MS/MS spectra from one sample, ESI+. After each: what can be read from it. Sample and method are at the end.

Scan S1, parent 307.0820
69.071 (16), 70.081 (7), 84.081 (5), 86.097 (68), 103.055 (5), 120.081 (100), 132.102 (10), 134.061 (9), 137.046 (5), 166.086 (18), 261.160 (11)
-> Low-mass fragments fit 86.097 C5H12N+, 69.071 C5H9+. Possible markers: 86.097 (leucine or isoleucine immonium). tR 3.7 min.

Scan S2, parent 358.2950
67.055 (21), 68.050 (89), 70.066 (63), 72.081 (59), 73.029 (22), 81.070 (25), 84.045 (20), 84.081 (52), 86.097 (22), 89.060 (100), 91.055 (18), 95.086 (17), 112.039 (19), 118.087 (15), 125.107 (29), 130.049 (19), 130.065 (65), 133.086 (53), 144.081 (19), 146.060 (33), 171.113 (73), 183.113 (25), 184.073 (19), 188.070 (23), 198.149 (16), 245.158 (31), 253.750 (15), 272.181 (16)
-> Best ion formula, uncertain: C20H40NO4+. A better scan would help confirm this. (p = 0.78). tR 3.7 min.
Assigned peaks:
- 67.055: C5H7+
- 68.050: C4H6N+
- 70.066: C4H8N+
- 72.081: C4H10N+
- 73.029: C3H5O2+
- 81.070: C6H9+
- 84.045: C4H6NO+
- 84.081: C5H10N+
- 86.097: C5H12N+
- 91.055: C7H7+
- 95.086: C7H11+
- 112.039: C5H6NO2+
- 118.087: C5H12NO2+
- 130.049: C5H8NO3+
- 130.065: C9H8N+
- 144.081: C10H10N+
- 198.149: C11H20NO2+

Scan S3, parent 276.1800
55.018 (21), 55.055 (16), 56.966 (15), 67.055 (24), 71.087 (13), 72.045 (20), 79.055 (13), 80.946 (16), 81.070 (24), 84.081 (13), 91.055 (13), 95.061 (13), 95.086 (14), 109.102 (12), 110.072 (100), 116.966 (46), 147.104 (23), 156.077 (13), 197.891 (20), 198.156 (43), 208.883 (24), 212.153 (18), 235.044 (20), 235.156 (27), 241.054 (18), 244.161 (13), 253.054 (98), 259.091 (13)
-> Best ion formula, uncertain: C13H26NO5+. The call may need more than this one scan. tR 3.7 min.

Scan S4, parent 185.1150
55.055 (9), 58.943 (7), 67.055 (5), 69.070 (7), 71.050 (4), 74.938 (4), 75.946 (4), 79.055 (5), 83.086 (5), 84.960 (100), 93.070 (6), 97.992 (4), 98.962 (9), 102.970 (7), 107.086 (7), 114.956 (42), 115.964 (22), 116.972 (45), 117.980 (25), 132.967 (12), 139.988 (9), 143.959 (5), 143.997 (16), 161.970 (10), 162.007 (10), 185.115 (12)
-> Likely inorganic or metal-containing ion. A better scan would help confirm this. (p = 0.78). tR 3.7 min.

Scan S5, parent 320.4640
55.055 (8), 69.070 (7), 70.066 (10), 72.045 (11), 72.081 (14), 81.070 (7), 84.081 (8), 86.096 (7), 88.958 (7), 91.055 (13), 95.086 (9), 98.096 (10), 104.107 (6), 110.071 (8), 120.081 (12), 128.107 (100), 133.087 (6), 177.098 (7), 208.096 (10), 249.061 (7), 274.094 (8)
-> Low-mass fragments fit 104.107 C5H14NO+, 98.096 C6H12N+, 95.086 C7H11+, 91.055 C7H7+, 86.096 C5H12N+, 84.081 C5H10N+, 81.070 C6H9+, 72.081 C4H10N+, 72.045 C3H6NO+, 70.066 C4H8N+, 69.070 C5H9+, 55.055 C4H7+. tR 3.7 min.

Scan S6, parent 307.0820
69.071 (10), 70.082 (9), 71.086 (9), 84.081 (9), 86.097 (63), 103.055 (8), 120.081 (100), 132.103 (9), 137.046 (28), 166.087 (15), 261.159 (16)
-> Best ion formula, uncertain: C16H11N4O3+. The call may need more than this one scan. tR 3.7 min.

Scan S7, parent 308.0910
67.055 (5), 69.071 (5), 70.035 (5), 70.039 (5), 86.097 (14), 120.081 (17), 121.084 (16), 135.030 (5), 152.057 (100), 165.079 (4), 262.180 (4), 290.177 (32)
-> Low-mass fragments fit 120.081 C8H10N+, 86.097 C5H12N+, 69.071 C5H9+. Possible markers: 120.081 (phenylalanine immonium). tR 3.7 min.

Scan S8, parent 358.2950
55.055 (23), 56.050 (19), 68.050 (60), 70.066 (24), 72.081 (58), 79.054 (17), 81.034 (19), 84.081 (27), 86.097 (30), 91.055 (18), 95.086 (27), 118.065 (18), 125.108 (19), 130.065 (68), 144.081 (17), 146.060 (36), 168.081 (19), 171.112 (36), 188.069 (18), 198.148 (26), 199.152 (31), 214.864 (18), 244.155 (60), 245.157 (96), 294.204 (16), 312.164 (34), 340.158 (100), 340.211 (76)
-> Best ion formula, uncertain: C20H40NO4+. tR 3.7 min.

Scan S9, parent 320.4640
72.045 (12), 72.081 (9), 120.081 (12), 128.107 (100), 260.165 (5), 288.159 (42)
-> Low-mass fragments fit 120.081 C8H10N+, 72.081 C4H10N+, 72.045 C3H6NO+. tR 3.8 min.

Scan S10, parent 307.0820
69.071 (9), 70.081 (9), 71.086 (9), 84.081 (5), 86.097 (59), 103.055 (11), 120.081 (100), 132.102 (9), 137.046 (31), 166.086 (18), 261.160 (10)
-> Best ion formula, uncertain: C16H11N4O3+. The call may need more than this one scan. tR 3.8 min.

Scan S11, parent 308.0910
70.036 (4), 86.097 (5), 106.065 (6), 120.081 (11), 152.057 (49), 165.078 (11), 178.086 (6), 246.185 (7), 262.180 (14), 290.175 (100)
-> Low-mass fragments fit 106.065 C7H8N+, 86.097 C5H12N+. tR 3.8 min.

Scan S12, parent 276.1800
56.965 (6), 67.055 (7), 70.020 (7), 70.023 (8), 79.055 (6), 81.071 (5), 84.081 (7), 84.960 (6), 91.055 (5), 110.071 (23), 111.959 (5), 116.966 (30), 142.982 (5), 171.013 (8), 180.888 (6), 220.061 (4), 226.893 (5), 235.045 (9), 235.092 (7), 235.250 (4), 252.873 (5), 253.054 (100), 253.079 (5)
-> Low-mass fragments fit 84.081 C5H10N+, 81.071 C6H9+, 79.055 C6H7+, 67.055 C5H7+. tR 3.8 min.

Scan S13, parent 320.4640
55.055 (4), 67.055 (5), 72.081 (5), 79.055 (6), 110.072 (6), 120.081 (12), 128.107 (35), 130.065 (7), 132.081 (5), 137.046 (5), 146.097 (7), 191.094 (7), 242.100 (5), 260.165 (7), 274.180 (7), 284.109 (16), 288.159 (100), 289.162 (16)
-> Low-mass fragments fit 79.055 C6H7+. tR 3.8 min.

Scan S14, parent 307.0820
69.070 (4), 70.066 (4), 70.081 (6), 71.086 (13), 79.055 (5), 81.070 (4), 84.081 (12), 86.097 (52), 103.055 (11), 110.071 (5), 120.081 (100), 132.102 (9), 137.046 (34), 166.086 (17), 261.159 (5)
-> Low-mass fragments fit 120.081 C8H10N+, 103.055 C8H7+, 86.097 C5H12N+, 84.081 C5H10N+, 79.055 C6H7+, 71.086 C5H11+. Possible markers: 120.081 (phenylalanine immonium), 86.097 (leucine or isoleucine immonium). tR 3.8 min.

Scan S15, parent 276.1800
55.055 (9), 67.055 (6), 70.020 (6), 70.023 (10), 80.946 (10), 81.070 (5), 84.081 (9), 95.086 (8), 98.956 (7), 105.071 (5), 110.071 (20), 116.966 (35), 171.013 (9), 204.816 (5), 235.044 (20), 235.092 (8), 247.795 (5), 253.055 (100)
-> Low-mass fragments fit 105.071 C8H9+, 95.086 C7H11+, 84.081 C5H10N+, 67.055 C5H7+, 55.055 C4H7+. tR 3.8 min.

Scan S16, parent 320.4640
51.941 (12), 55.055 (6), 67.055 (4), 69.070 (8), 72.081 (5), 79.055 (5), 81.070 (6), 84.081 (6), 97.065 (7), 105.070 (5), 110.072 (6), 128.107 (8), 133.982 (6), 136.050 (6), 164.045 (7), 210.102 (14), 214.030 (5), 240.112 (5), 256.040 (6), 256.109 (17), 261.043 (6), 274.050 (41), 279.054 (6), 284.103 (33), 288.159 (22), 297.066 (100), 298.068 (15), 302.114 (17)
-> Low-mass fragments fit 105.070 C8H9+, 84.081 C5H10N+, 81.070 C6H9+, 72.081 C4H10N+, 69.070 C5H9+, 55.055 C4H7+. tR 3.8 min.

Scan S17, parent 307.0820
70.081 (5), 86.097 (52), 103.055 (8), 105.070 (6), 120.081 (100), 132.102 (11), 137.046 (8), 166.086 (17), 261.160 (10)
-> Low-mass fragments fit 120.081 C8H10N+, 105.070 C8H9+, 103.055 C8H7+, 86.097 C5H12N+. Possible markers: 120.081 (phenylalanine immonium), 86.097 (leucine or isoleucine immonium). tR 3.8 min.

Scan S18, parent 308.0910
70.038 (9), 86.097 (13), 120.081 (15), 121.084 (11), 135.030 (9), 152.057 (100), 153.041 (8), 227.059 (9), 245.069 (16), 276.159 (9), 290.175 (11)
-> Low-mass fragments fit 86.097 C5H12N+. tR 3.8 min.

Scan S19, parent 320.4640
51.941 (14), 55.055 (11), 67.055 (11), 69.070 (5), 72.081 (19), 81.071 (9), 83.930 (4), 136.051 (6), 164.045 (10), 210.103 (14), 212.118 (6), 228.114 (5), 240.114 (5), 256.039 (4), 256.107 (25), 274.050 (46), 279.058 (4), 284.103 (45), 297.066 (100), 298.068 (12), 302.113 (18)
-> Low-mass fragments fit 81.071 C6H9+, 72.081 C4H10N+, 67.055 C5H7+, 55.055 C4H7+. tR 3.8 min.

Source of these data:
Source: Papio
Acquired on: Q Exactive
Preparation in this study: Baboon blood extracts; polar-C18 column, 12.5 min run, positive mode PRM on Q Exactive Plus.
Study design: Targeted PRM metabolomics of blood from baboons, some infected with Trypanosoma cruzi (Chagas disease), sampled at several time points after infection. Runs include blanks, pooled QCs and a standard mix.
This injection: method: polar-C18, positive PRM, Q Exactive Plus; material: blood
Dataset: Massive UTEP BB Pos PRM 04192019
